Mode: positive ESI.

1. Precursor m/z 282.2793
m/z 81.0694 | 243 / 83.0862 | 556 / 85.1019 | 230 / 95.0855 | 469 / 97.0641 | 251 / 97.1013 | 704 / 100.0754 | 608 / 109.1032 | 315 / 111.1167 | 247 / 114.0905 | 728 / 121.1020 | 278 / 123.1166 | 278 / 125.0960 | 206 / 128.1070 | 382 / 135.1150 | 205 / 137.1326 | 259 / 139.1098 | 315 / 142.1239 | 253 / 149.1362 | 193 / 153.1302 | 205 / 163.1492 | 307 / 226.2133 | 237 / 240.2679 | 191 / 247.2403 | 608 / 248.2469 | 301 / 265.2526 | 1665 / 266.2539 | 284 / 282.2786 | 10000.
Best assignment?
A weak lead: FA 18:1 amide, C18H35NO, [M+H]+. Estimated probability 0.51. Observed at 7.2 min.
Peak formulas, by exact mass: 282.2786: C18H36NO+ precursor; 265.2526: C18H33O+ (loss of NH3); 240.2679: C16H34N+ (loss of C2H2O); 137.1326: C10H17+; 128.1070: C7H14NO+; 125.0960: C8H13O+; 123.1166: C9H15+; 121.1020: C9H13+; 114.0905: C6H12NO+; 111.1167: C8H15+; 100.0754: C5H10NO+; 97.1013: C7H13+; 97.0641: C6H9O+; 95.0855: C7H11+; 85.1019: C6H13+; 83.0862: C6H11+; 81.0694: C6H9+

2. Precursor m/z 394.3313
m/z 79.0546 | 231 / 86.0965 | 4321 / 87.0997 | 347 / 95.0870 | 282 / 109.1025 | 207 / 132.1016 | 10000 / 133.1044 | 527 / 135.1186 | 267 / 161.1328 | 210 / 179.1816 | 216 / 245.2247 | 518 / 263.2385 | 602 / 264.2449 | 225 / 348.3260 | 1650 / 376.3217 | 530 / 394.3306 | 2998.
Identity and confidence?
A weak lead: FA 18:2 amide of leucine, C24H43NO3, [M+H]+. Estimated probability 0.65. Observed at 7.2 min.
Peak formulas, by exact mass: 394.3306: C24H44NO3+ precursor; 376.3217: C24H42NO2+ (loss of H2O); 348.3260: C23H42NO+ (loss of CH2O2); 132.1016: C6H14NO2+; 86.0965: C5H12N+

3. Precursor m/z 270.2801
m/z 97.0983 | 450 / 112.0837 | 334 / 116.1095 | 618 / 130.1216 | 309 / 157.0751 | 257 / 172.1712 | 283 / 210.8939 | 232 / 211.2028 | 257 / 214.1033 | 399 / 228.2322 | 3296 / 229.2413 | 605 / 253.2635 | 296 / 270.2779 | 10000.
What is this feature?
Best ion formula, uncertain: C17H36NO+. This scan alone may not settle the call. Estimated probability 0.86. Observed at 7.3 min.
Possible structures for C17H35NO [M+H]+ (probability): N-(propan-2-yl)tetradecanamide, CCCCCCCCCCCCCC(=O)NC(C)C (9%); N-propyltetradecanamide, CCCCCCCCCCCCCC(=O)NCCC (4%); Capsi-amide, CC(=O)NCCCCCCCCCCCCC(C)C (3%); other (84%)
Peak formulas, by exact mass: 270.2779: C17H36NO+ precursor; 228.2322: C14H30NO+ (loss of C3H6)

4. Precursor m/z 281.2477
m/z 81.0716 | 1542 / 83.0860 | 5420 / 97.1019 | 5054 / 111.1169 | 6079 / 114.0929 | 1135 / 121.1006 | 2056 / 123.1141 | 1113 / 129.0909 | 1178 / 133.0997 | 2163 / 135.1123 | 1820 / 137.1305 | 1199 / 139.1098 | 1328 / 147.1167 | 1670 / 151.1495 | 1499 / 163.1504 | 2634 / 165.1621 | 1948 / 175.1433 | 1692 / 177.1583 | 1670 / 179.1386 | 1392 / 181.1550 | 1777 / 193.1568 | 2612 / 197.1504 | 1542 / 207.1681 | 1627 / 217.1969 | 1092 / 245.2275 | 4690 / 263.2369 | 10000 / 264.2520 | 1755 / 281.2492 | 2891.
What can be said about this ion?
Ion formula C18H33O2+; adduct and structure open. This scan alone may not settle the call. Observed at 7.3 min.

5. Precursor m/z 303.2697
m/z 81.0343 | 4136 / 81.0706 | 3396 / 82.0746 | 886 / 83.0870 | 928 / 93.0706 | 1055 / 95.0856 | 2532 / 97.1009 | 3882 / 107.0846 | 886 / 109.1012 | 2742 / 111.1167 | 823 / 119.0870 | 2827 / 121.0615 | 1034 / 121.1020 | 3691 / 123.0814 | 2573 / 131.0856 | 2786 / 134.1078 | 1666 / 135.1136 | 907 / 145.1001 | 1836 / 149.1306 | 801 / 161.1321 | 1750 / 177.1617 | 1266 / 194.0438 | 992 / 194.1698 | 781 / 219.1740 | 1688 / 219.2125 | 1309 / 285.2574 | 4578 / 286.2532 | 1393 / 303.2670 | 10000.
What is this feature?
Best ion formula, uncertain: C21H35O+. This scan alone may not settle the call. Estimated probability 0.86. Observed at 7.3 min.
Possible structures for C21H34O [M+H]+ (probability): CCC1CCC2C3CCC4CC(=O)CCC4(C)C3CCC12C (4%); pregnan-21-al, CC12CCC3C(CCC4CCCCC43C)C1CCC2CC=O (4%); CCC1C(=O)CC2C3CCC4CCCCC4(C)C3CCC12C (3%); other (89%)
Peak formulas, by exact mass: 303.2670: C21H35O+ precursor; 285.2574: C21H33+ (loss of H2O); 219.1740: C15H23O+ (loss of C6H12); 161.1321: C12H17+; 131.0856: C10H11+; 123.0814: C8H11O+; 121.1020: C9H13+; 111.1167: C8H15+; 109.1012: C8H13+; 107.0846: C8H11+; 97.1009: C7H13+; 95.0856: C7H11+; 93.0706: C7H9+; 81.0706: C6H9+; 81.0343: C5H5O+

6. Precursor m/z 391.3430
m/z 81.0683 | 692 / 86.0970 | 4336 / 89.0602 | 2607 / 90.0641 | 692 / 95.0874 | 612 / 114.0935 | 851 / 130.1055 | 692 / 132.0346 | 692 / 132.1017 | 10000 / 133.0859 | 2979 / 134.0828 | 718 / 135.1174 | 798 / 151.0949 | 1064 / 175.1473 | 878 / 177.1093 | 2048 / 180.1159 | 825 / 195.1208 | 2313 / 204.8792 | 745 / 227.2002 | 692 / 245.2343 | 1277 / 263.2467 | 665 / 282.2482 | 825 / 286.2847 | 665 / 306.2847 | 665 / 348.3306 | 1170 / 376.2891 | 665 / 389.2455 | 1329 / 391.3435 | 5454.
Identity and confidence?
Small ions: 135.1174 C10H15+, 132.1017 C6H14NO2+, 89.0602 C4H9O2+, 86.0970 C5H12N+. Often a marker: 89.0602 (polyethylene glycol unit), 86.0970 (leucine or isoleucine immonium); isomers are possible. No confident formula. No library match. Observed at 7.3 min.

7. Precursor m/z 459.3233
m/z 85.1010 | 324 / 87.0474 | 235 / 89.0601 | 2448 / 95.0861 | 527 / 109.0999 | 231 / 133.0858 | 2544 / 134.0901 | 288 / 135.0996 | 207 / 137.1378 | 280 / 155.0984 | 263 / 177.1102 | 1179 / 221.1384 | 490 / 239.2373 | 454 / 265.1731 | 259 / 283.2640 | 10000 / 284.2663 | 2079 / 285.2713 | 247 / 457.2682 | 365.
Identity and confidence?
Small ions: 95.0861 C7H11+, 89.0601 C4H9O2+. Often a marker: 89.0601 (polyethylene glycol unit); isomers are possible. Candidate ion formulas, none certain: C25H48O5P+ (61% of fragment height). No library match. Observed at 7.3 min.

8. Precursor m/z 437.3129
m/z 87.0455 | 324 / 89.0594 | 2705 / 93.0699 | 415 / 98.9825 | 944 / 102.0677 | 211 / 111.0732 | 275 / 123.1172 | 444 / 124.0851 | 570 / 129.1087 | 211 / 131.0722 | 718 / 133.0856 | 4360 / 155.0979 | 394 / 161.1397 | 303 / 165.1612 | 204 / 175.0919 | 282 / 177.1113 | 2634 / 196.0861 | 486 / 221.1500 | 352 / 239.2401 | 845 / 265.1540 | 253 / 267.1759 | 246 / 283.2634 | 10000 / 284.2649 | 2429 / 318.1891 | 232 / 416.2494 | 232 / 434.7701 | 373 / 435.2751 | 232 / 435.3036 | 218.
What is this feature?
Best ion formula, uncertain: C22H45O8+. This scan alone may not settle the call. Estimated probability 0.68. Observed at 7.3 min.
Peak formulas, by exact mass: 283.2634: C18H35O2+; 177.1113: C8H17O4+; 123.1172: C9H15+; 93.0699: C7H9+; 89.0594: C4H9O2+

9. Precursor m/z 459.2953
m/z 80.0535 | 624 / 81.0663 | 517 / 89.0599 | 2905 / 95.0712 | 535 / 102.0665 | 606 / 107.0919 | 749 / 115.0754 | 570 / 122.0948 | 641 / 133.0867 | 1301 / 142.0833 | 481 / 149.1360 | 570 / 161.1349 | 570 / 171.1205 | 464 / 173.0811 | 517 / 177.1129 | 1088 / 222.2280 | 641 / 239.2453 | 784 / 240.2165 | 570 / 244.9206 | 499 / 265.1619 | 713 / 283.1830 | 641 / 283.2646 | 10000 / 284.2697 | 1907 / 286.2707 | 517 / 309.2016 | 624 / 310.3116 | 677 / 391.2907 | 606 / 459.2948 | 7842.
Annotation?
Best ion formula, uncertain: C24H43O8+. Observed at 7.4 min.

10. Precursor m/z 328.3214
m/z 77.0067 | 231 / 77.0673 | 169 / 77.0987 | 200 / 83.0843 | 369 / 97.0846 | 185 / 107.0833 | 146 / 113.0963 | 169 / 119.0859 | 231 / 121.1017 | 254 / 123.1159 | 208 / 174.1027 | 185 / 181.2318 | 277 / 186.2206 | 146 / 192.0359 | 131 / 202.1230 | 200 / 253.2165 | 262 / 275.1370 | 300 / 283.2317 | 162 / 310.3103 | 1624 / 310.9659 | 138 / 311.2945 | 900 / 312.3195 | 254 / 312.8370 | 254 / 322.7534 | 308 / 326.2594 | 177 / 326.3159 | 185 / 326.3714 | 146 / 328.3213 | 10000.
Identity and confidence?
Ion formula C20H42NO2+; adduct and structure open. Observed at 7.4 min.

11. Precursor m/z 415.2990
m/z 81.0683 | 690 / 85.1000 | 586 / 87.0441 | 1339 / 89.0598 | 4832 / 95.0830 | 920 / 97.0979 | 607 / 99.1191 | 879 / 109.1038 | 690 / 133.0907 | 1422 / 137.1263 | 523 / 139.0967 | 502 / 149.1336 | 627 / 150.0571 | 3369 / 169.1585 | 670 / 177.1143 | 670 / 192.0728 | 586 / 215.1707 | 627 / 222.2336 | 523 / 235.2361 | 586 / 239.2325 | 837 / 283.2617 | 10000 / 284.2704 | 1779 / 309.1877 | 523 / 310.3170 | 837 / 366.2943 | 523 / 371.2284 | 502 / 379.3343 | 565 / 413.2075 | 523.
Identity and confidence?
Small ions: 169.1585 C11H21O+, 89.0598 C4H9O2+, 87.0441 C4H7O2+. Often a marker: 89.0598 (polyethylene glycol unit); isomers are possible. No confident formula. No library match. Observed at 7.4 min.

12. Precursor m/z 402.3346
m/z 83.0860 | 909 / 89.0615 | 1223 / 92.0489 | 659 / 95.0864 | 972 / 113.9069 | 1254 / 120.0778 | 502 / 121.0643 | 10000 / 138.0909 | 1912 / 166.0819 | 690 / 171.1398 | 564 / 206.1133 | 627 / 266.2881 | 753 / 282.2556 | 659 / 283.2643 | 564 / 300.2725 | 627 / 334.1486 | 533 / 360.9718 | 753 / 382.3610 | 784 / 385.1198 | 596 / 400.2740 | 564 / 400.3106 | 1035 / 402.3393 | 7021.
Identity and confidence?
Small ions: 92.0489 C6H6N+, 83.0860 C6H11+. No confident formula. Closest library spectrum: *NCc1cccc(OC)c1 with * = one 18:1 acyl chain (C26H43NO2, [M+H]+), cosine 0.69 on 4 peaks; too weak to name it. Observed at 7.4 min.

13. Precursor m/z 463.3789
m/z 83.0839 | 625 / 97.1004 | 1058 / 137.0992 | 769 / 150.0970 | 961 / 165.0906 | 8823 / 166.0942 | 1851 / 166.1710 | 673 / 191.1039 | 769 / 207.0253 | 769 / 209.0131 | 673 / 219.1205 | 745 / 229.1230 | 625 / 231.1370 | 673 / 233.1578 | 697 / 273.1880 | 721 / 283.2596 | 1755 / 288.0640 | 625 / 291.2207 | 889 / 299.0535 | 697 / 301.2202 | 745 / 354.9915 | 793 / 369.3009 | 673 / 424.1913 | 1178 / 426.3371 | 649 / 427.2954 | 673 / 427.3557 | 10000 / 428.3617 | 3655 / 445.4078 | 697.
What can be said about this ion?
Best ion formula, uncertain: C29H51O4+. Estimated probability 0.84. Observed at 7.4 min.
Peak formulas, by exact mass: 427.3557: C29H47O2+ (loss of 2 H2O); 369.3009: C22H41O4+ (loss of C7H10); 231.1370: C15H19O2+; 229.1230: C15H17O2+; 165.0906: C10H13O2+; 97.1004: C7H13+

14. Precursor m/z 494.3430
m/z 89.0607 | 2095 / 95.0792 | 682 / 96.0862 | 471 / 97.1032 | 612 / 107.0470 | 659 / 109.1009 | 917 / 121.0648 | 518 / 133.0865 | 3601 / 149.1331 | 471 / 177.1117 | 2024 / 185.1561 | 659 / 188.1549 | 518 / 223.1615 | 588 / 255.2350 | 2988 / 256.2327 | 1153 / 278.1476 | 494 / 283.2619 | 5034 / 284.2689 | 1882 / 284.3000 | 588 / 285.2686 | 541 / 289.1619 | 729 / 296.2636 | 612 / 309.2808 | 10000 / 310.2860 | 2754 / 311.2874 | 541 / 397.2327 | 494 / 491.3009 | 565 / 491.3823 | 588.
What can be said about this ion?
Best ion formula, uncertain: C26H49NNaO6+. This scan alone may not settle the call. Observed at 7.4 min.

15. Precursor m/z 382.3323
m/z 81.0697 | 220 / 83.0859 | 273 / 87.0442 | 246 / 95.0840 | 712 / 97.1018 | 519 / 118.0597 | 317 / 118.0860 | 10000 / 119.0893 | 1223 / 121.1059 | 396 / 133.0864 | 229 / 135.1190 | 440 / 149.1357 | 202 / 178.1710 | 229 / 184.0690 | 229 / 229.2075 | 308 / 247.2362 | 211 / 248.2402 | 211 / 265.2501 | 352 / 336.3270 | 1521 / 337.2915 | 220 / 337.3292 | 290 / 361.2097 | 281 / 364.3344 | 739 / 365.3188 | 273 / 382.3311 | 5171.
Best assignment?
Likely formula C23H43NO3 ([M+H]+, ion C23H44NO3+). Likely class: Carboxylic acids and derivatives. This scan alone may not settle the call. Estimated probability 0.91. Observed at 7.4 min.
Peak formulas, by exact mass: 382.3311: C23H44NO3+ precursor; 336.3270: C22H42NO+ (loss of CH2O2); 118.0860: C5H12NO2+; 97.1018: C7H13+

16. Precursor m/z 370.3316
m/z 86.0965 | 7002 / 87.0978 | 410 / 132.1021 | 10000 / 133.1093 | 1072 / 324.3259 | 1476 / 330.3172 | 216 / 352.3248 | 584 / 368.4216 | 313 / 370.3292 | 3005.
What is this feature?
[M+H]+ of C22H43NO3; a weak lead is Leu-C16:0, CCCCCCCCCCCCCCCC(=O)NC(CC(C)C)C(=O)O or something close to it. Likely class: Carboxylic acids and derivatives. Estimated probability 0.50. Observed at 7.5 min.
Possible structures for C22H43NO3 [M+H]+ (probability): Leu-C16:0, CCCCCCCCCCCCCCCC(=O)NC(CC(C)C)C(=O)O (40%); N-Palmitoyl isoleucine, CCCCCCCCCCCCCCCC(=O)NC(C(=O)O)C(C)CC (15%); other (45%)
Peak formulas, by exact mass: 370.3292: C22H44NO3+ precursor; 324.3259: C21H42NO+ (loss of CH2O2); 132.1021: C6H14NO2+; 86.0965: C5H12N+

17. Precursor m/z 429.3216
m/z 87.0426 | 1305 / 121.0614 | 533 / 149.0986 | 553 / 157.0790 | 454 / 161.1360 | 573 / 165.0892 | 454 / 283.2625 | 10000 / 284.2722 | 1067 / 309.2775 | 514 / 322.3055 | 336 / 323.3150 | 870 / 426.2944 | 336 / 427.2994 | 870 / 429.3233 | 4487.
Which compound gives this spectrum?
Best ion formula, uncertain: C24H45O6+. Estimated probability 0.59. Observed at 7.5 min.
Peak formulas, by exact mass: 429.3233: C24H45O6+ precursor; 283.2625: C18H35O2+

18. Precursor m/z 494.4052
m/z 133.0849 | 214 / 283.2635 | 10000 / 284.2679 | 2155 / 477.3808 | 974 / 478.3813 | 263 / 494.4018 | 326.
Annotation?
Ion formula C26H56NO7+; adduct and structure open. Some main peaks are unassigned, so the spectrum may be mixed. Observed at 7.6 min.

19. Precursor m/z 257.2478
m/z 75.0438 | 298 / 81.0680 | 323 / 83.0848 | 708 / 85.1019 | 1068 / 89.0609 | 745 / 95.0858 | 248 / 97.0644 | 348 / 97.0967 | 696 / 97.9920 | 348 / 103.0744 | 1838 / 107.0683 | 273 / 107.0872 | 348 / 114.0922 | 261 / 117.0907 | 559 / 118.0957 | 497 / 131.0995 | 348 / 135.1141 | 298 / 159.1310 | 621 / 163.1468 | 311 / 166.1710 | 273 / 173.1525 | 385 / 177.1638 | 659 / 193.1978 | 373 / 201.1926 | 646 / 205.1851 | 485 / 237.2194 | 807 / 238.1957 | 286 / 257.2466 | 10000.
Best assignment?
Likely formula C16H32O2 ([M+H]+, ion C16H33O2+). Observed at 7.6 min.

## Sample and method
Sample origin: Homo sapiens
Mass spectrometer: maXis impact HD
Material: stool (fecal swab)
Extract: 90% ethanol-water
Method: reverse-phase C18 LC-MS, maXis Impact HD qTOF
Dataset: American Gut Phase 1 - Metabolomics
Tags: human, stool, fecal, metabolome
